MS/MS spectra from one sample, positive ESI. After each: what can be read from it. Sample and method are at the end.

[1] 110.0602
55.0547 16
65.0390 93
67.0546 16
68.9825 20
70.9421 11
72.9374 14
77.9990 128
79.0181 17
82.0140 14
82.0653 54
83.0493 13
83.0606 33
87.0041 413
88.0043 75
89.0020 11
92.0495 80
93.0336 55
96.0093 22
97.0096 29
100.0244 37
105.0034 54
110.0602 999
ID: C6H8NO+; most likely C6H7NO as [M+H]+. No structure assigned. It comes off at 45 s.

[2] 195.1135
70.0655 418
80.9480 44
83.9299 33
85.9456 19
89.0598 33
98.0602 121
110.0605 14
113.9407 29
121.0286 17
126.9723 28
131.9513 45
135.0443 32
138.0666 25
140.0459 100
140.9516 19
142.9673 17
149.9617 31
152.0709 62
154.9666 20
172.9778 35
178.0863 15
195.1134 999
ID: [M+H]+ of C10H14N2O2; a weak lead is O=C1C2CCCN2C(=O)C2CCCN12 or something close to it. Estimated probability 0.50. It comes off at 52 s.
Possible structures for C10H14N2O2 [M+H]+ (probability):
0.50 O=C1C2CCCN2C(=O)C2CCCN12
0.04 C=CCC1NC(=O)C2CCCN2C1=O
0.46 not listed
Fragment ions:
195.1134 = C10H15N2O2+ precursor
152.0709 = C8H10NO2+ loss of C2H5N
135.0443 = C8H7O2+ loss of C2H8N2
98.0602 = C5H8NO+ loss of C5H7NO
70.0655 = C4H8N+

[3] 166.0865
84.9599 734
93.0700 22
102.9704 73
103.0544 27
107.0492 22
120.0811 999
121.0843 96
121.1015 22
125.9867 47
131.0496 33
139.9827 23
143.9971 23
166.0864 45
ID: [M+H]+ of C9H11NO2, probably Phenylalanine, NC(Cc1ccccc1)C(=O)O. Estimated probability 0.83. It comes off at 53 s.
Possible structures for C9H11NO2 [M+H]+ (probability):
0.83 Phenylalanine, NC(Cc1ccccc1)C(=O)O
0.17 not listed
Fragment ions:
166.0864 = C9H12NO2+ precursor
120.0811 = C8H10N+ phenylalanine immonium

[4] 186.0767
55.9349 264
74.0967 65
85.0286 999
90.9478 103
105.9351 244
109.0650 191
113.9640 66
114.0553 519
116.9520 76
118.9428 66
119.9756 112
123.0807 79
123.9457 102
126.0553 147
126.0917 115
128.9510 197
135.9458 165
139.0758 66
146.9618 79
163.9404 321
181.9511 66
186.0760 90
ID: Likely inorganic or metal-containing ion. This scan alone may not settle the call. Estimated probability 0.78. It comes off at 52 s.

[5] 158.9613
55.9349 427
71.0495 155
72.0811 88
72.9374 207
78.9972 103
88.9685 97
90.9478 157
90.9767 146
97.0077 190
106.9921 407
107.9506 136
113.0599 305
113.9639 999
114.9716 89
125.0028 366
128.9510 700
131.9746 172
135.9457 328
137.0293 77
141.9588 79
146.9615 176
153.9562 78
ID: Likely inorganic or metal-containing ion. Estimated probability 0.80. It comes off at 40 s.

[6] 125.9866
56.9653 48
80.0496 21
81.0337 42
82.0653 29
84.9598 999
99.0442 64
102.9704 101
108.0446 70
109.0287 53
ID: Reads as calcium adduct ion (CaC3H4NO2+). Estimated probability 0.65. It comes off at 59 s.

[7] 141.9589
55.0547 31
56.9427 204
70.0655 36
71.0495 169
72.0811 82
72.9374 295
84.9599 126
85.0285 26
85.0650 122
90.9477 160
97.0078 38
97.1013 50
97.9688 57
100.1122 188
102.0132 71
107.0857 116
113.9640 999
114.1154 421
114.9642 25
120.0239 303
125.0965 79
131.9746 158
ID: Likely inorganic or metal-containing ion. Estimated probability 0.80. It comes off at 54 s.

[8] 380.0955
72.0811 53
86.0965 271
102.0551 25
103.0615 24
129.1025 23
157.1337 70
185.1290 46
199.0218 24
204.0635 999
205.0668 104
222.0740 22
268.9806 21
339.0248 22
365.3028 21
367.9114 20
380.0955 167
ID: [M+Na]+ of C15H19NO9; a weak lead is COc1cc(NC(C)=O)ccc1OC1OC(C(=O)O)C(O)C(O)C1O or something close to it. Likely class: Organooxygen compounds. Another ion of the same compound would help confirm this. Estimated probability 0.57. It comes off at 37 s.
Fragment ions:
380.0955 = C15H19NNaO9+ precursor
204.0635 = C9H11NNaO3+
86.0965 = C5H12N+
72.0811 = C4H10N+

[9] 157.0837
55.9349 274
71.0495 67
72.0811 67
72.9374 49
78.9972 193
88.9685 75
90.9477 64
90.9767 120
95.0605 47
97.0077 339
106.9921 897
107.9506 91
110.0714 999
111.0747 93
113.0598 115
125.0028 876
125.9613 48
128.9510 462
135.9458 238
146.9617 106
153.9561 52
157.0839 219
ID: Ion formula probably C6H14NaO3+. This scan alone may not settle the call. Some main peaks are unassigned, so the spectrum may be mixed. It comes off at 39 s.

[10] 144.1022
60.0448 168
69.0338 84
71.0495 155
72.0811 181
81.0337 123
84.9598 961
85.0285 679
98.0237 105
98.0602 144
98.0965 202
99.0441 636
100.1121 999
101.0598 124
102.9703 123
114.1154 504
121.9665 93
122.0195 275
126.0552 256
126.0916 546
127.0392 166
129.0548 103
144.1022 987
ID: Ion formula probably C7H14NO2+. Estimated probability 0.74. It comes off at 35 s.
Fragment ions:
144.1022 = C7H14NO2+ precursor
126.0916 = C7H12NO+ loss of H2O
101.0598 = C5H9O2+ loss of C2H5N
100.1121 = C6H14N+ loss of CO2
99.0441 = C5H7O2+ loss of C2H7N
98.0965 = C6H12N+ loss of CH2O2
98.0602 = C5H8NO+ loss of C2H6O
85.0285 = C4H5O2+ loss of C3H9N
81.0337 = C5H5O+ loss of C2H9NO
72.0811 = C4H10N+ loss of C3H4O2
71.0495 = C4H7O+ loss of C3H7NO
69.0338 = C4H5O+ loss of C3H9NO
60.0448 = C2H6NO+ loss of C5H8O

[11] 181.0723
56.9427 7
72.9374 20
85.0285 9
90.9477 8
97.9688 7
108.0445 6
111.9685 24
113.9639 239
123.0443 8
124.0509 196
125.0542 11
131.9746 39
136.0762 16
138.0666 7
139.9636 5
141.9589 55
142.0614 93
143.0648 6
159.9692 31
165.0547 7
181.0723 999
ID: Composition C7H9N4O2+; not identified further. It comes off at 59 s.

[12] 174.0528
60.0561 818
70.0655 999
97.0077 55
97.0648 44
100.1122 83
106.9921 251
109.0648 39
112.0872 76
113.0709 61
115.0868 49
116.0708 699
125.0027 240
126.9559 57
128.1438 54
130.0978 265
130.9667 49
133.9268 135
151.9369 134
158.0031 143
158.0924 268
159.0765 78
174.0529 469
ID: Ion formula probably C8H9NNaO2+. Another ion of the same compound would help confirm this. It comes off at 45 s.

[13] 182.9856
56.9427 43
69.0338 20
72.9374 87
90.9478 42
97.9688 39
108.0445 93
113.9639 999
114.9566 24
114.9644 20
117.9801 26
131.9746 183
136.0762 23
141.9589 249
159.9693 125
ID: Likely inorganic or metal-containing ion. Estimated probability 0.80. It comes off at 50 s.

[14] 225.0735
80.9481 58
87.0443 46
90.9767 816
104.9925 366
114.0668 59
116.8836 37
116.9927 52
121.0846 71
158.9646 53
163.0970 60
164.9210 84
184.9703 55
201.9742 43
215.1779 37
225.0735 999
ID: Composition C9H14NaO5+; not identified further. Another ion of the same compound would help confirm this. Some main peaks are unassigned, so the spectrum may be mixed. It comes off at 39 s.

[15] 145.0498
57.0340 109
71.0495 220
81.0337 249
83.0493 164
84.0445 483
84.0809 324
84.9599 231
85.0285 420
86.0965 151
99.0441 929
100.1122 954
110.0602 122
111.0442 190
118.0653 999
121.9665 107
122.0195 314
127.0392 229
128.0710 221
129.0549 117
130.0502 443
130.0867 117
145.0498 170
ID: Mass differences fit H2O to 127.0392, CH2O2 to 99.0441, C2H4O2 to 85.0285, CH2O2 + H2O to 81.0337. Small ions: 129.0549 C6H9O3+, 127.0392 C6H7O3+, 111.0442 C6H7O2+, 110.0602 C6H8NO+, 99.0441 C5H7O2+, 85.0285 C4H5O2+, 84.0445 C4H6NO+, 83.0493 C5H7O+, 81.0337 C5H5O+, 71.0495 C4H7O+, 57.0340 C3H5O+. Commonly read as 84.0445 (glutamate or glutamine fragment), though other structures fit. It comes off at 60 s.

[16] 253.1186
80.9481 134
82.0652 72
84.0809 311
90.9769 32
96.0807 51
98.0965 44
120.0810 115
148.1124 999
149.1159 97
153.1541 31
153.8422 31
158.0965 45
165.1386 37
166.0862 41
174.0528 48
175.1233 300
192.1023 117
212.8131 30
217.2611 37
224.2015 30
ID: Ion formula probably C12H17N2O4+. Estimated probability 0.76. It comes off at 51 s.
Fragment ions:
192.1023 = C11H14NO2+ loss of CH3NO2
175.1233 = C11H15N2+ loss of CH2O4
166.0862 = C9H12NO2+ loss of C3H5NO2
158.0965 = C11H12N+ loss of CH5NO4
148.1124 = C10H14N+
120.0810 = C8H10N+
98.0965 = C6H12N+
96.0807 = C6H10N+
84.0809 = C5H10N+
82.0652 = C5H8N+

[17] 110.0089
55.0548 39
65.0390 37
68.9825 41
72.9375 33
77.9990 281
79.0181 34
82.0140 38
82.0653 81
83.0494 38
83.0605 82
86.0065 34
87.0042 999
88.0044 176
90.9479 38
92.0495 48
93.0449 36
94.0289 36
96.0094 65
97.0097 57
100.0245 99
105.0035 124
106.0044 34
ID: Reads as magnesium adduct ion (MgC3H4NO2+). Estimated probability 0.94. It comes off at 43 s.

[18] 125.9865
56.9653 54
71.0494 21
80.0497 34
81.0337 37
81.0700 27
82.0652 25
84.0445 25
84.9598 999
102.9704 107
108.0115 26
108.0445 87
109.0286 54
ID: Reads as calcium adduct ion (CaC3H4NO2+). Estimated probability 0.65. It comes off at 38 s.

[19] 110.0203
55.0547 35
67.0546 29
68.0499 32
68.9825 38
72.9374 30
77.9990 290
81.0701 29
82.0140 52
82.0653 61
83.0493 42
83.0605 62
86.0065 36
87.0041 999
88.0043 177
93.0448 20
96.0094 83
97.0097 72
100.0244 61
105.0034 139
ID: Reads as magnesium adduct ion (MgC2H4N3O+). Estimated probability 0.91. It comes off at 58 s.

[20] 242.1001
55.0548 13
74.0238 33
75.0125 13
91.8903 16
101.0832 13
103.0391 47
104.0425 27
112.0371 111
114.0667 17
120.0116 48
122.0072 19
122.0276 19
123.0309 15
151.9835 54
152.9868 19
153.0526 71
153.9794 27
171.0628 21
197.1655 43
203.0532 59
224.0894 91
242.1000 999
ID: [M+Na]+ of C9H17NO5; best candidate, uncertain: pantothenic acid, CC(C)(CO)C(O)C(=O)NCCC(=O)O. Estimated probability 0.67. It comes off at 35 s.
Possible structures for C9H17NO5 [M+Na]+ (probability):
0.67 pantothenic acid, CC(C)(CO)C(O)C(=O)NCCC(=O)O
0.33 not listed
Fragment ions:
242.1000 = C9H17NNaO5+ precursor
224.0894 = C9H15NNaO4+ loss of H2O
171.0628 = C6H12NaO4+ loss of C3H5NO
153.0526 = C6H10NaO3+ loss of C3H7NO2
123.0309 = C6H5NO2+•
112.0371 = C3H7NNaO2+
103.0391 = C4H7O3+
74.0238 = C2H4NO2+
55.0548 = C4H7+

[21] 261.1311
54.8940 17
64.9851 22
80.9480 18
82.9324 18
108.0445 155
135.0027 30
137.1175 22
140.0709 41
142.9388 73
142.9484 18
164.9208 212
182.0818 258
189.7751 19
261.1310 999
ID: Ion formula probably C10H22NaO6+. Another ion of the same compound would help confirm this. It comes off at 54 s.

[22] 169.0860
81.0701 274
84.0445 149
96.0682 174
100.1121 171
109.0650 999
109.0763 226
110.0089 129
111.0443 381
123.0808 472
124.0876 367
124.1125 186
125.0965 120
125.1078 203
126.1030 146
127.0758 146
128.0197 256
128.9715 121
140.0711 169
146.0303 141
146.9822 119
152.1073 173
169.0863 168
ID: Mass differences fit C2H2O to 127.0758, CO2 to 125.0965, CH2O2 to 123.0808, C2H4O2 to 109.0650. Small ions: 140.0711 C7H10NO2+, 127.0758 C7H11O2+, 125.0965 C8H13O+, 124.0876 C6H10N3+, 123.0808 C8H11O+, 111.0443 C6H7O2+, 109.0763 C6H9N2+, 109.0650 C7H9O+, 81.0701 C6H9+. It comes off at 58 s.

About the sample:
Species: Homo sapiens
Mass spectrometer: Q Exactive
Study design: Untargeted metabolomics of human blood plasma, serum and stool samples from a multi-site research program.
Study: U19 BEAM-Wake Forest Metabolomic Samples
